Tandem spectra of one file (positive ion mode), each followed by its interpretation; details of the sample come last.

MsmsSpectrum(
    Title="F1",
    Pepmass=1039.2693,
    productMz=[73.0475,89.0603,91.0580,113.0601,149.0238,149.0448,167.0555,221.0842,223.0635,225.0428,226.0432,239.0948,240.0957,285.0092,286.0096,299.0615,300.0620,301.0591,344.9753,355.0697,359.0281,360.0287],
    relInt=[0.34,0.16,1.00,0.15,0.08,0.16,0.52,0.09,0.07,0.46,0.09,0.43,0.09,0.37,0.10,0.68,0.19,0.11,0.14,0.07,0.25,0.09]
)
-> Likely siloxane background ion. tR 3733 s.

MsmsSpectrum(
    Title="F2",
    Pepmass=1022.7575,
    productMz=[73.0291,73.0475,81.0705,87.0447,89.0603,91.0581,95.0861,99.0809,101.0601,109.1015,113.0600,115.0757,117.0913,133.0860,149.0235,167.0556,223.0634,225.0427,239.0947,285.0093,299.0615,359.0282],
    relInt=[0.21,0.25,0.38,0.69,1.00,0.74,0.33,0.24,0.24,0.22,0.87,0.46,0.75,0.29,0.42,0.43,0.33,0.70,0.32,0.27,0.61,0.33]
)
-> Best ion formula, uncertain: C51H108NO18+. This spectrum alone may not be enough to confirm it. tR 3733 s.
Peak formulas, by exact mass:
285.0093: C7H9O12+
167.0556: C5H11O6+
117.0913: C6H13O2+
115.0757: C6H11O2+
113.0600: C6H9O2+
109.1015: C8H13+
101.0601: C5H9O2+
99.0809: C6H11O+
95.0861: C7H11+
89.0603: C4H9O2+
87.0447: C4H7O2+
81.0705: C6H9+
73.0291: C3H5O2+

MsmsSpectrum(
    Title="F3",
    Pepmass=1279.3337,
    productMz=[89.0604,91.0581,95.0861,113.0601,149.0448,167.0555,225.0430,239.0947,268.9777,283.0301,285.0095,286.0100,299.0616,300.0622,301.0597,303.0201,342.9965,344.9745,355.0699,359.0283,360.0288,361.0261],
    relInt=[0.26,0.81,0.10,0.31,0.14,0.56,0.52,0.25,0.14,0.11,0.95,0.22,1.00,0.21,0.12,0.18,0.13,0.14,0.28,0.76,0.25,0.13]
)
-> Likely siloxane background ion. tR 3734 s.

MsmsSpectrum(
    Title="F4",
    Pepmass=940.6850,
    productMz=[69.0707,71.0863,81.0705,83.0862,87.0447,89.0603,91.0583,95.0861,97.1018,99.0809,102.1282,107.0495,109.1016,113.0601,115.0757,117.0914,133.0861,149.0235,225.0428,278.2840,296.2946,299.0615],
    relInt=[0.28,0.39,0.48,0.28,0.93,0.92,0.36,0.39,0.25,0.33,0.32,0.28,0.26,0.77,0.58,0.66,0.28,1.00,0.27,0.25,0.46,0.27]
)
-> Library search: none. No formula scored well. By mass alone: 102.1282 C6H16N+, 97.1018 C7H13+, 89.0603 C4H9O2+, 87.0447 C4H7O2+, 83.0862 C6H11+, 81.0705 C6H9+, 71.0863 C5H11+, 69.0707 C5H9+. tR 3735 s.

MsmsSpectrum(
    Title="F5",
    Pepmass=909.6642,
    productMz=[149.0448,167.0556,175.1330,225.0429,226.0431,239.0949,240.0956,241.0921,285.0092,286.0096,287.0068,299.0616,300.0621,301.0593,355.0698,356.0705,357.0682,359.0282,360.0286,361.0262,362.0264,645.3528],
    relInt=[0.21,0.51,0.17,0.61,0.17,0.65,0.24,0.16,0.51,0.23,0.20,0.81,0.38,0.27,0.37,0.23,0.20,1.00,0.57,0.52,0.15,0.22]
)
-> Likely siloxane background ion. tR 3735 s.

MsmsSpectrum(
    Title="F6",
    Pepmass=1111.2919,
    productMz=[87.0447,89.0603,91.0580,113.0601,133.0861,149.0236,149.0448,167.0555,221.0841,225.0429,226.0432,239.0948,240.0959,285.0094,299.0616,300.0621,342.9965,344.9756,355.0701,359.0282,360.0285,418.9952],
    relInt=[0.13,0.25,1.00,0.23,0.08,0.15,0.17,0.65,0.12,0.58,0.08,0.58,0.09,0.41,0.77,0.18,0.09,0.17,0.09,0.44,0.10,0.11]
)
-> Likely siloxane background ion. tR 3737 s.

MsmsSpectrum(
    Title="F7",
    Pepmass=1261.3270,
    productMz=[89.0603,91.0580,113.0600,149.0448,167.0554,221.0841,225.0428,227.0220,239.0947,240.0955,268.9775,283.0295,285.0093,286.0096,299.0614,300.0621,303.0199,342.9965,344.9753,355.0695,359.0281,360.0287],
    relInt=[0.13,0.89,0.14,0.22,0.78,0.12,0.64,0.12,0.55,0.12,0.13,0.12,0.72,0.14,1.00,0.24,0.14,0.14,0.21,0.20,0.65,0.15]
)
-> Likely siloxane background ion. tR 3738 s.

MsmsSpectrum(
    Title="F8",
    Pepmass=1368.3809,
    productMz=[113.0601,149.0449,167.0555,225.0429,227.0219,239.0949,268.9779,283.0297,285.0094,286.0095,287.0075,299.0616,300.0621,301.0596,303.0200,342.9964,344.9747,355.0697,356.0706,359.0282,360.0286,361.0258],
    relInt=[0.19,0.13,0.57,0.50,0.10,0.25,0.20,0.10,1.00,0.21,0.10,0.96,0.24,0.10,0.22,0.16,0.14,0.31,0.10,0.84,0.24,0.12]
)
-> Likely siloxane background ion. tR 3739 s.

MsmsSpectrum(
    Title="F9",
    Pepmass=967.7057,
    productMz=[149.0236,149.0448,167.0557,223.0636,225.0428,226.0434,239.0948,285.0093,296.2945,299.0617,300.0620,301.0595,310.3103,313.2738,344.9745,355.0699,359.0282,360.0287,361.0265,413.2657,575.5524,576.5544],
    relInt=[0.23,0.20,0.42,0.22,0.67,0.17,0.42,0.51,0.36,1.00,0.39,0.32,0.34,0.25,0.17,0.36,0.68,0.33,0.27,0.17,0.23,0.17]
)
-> Likely siloxane background ion. tR 3739 s.

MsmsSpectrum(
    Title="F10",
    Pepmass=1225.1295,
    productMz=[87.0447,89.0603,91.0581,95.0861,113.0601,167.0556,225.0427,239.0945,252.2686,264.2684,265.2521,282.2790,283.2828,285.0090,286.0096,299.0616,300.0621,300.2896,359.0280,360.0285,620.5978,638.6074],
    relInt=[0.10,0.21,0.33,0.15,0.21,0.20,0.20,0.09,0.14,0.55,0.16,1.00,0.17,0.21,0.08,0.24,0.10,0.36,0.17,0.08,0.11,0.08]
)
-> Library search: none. No formula scored well. By mass alone: 89.0603 C4H9O2+, 87.0447 C4H7O2+. tR 3740 s.

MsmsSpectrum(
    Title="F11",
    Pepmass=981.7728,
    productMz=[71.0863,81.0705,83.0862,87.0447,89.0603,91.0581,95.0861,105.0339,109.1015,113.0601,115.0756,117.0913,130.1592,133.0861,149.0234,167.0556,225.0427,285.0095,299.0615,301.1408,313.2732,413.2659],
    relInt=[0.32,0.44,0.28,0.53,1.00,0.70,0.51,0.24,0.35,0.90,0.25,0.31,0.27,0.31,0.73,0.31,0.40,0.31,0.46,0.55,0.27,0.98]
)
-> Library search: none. No formula scored well. By mass alone: 130.1592 C8H20N+, 89.0603 C4H9O2+, 87.0447 C4H7O2+, 83.0862 C6H11+, 81.0705 C6H9+, 71.0863 C5H11+. tR 3742 s.

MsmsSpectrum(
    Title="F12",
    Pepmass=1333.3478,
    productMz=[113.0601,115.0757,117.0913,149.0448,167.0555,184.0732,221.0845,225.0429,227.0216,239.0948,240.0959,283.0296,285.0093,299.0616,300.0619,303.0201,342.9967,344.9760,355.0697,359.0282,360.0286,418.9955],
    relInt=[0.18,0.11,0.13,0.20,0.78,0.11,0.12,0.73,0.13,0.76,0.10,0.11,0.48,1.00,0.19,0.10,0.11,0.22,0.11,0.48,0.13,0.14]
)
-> Likely siloxane background ion. tR 3742 s.

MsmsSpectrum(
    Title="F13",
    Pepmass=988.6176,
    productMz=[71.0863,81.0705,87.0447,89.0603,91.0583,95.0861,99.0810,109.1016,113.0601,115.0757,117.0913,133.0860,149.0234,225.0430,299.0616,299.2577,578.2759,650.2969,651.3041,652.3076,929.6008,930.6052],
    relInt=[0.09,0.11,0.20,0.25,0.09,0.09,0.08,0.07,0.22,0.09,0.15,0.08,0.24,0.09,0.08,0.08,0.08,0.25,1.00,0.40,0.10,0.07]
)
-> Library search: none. No formula scored well. By mass alone: 89.0603 C4H9O2+, 87.0447 C4H7O2+, 81.0705 C6H9+, 71.0863 C5H11+. tR 3745 s.

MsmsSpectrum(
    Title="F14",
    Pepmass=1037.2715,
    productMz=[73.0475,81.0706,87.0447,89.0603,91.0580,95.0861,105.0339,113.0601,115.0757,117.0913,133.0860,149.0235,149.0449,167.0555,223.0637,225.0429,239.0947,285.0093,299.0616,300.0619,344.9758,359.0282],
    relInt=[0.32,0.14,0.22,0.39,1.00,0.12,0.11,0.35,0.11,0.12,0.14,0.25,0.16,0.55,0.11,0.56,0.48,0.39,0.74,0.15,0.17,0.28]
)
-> Likely siloxane background ion. tR 3745 s.

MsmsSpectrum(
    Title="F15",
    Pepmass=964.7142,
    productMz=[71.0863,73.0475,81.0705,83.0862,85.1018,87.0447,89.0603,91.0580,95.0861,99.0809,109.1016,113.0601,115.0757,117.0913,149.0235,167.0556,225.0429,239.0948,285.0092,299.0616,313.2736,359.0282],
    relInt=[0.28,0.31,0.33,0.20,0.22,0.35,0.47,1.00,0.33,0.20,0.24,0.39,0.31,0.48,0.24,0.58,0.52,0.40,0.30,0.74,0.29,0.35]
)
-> Best ion formula, uncertain: C48H102NO17+. This spectrum alone may not be enough to confirm it. tR 3745 s.
Peak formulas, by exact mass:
313.2736: C19H37O3+
285.0092: C7H9O12+
167.0556: C5H11O6+
117.0913: C6H13O2+
115.0757: C6H11O2+
113.0601: C6H9O2+
109.1016: C8H13+
99.0809: C6H11O+
95.0861: C7H11+
89.0603: C4H9O2+
87.0447: C4H7O2+
85.1018: C6H13+
83.0862: C6H11+
81.0705: C6H9+
71.0863: C5H11+

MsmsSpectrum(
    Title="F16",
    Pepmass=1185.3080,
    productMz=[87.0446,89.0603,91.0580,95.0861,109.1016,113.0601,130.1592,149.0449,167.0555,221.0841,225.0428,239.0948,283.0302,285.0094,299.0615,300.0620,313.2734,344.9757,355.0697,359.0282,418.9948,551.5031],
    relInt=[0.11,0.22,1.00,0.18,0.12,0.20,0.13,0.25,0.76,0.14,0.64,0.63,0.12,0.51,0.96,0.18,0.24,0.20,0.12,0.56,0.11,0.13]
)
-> Likely siloxane background ion. tR 3747 s.

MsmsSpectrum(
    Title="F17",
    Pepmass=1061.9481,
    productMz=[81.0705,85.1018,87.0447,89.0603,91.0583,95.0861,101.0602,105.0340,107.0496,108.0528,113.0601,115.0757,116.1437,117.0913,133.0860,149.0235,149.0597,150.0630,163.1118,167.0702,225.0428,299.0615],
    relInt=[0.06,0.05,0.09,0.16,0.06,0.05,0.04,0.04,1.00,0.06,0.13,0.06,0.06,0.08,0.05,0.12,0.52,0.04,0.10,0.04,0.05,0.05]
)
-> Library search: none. No formula scored well. By mass alone: 116.1437 C7H18N+, 89.0603 C4H9O2+, 87.0447 C4H7O2+, 81.0705 C6H9+. tR 3747 s.

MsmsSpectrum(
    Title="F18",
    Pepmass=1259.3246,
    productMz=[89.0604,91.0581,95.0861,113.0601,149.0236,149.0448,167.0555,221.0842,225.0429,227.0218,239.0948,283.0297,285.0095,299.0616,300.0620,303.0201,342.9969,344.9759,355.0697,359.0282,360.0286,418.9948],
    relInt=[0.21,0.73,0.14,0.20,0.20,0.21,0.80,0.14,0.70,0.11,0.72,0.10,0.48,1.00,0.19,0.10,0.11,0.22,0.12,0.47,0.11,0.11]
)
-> Likely siloxane background ion. tR 3748 s.

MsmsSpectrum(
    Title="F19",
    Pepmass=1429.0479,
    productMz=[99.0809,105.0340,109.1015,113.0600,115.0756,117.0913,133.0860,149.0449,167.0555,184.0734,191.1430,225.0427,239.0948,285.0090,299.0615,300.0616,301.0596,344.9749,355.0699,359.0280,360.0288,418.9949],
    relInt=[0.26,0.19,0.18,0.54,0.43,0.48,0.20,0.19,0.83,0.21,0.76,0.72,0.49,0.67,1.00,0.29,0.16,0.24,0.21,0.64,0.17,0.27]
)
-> Likely siloxane background ion. tR 3751 s.

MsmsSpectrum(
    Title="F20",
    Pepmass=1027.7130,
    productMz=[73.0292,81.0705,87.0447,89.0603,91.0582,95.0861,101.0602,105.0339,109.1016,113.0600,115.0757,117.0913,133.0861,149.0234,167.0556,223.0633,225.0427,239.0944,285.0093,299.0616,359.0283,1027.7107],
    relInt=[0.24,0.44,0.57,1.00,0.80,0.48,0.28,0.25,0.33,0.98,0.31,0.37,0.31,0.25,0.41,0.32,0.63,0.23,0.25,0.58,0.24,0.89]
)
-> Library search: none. No formula scored well. By mass alone: 89.0603 C4H9O2+, 87.0447 C4H7O2+, 81.0705 C6H9+, 73.0292 C3H5O2+. tR 3752 s.

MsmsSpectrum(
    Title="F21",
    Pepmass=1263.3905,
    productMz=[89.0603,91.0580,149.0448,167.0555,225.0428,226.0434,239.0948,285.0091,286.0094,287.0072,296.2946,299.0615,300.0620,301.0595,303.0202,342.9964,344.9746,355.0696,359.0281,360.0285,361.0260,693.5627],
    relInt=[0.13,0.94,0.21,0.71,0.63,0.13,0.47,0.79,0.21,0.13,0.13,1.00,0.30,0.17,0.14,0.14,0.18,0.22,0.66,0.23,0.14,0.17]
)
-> Likely siloxane background ion. tR 3752 s.

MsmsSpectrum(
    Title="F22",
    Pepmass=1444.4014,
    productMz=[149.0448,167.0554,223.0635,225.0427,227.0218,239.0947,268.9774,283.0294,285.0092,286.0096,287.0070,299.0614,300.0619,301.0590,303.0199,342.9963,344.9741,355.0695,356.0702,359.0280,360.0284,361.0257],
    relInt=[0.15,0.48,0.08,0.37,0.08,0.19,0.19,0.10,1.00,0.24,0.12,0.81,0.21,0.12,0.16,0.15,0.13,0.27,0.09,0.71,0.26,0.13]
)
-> Likely siloxane background ion. tR 3753 s.

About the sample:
Source: Theonella swinhoei
Acquired on: Q Exactive
Study design: Extracts of whole Theonella swinhoei (yellow chemotype) sponge were compared with two Entotheonella-enriched cell fractions obtained by differential centrifugation. The aim is to link the sponge's polyketides and modified peptides to the Entotheonella symbiont.
Run details: strain: yellow chemotype
Dataset: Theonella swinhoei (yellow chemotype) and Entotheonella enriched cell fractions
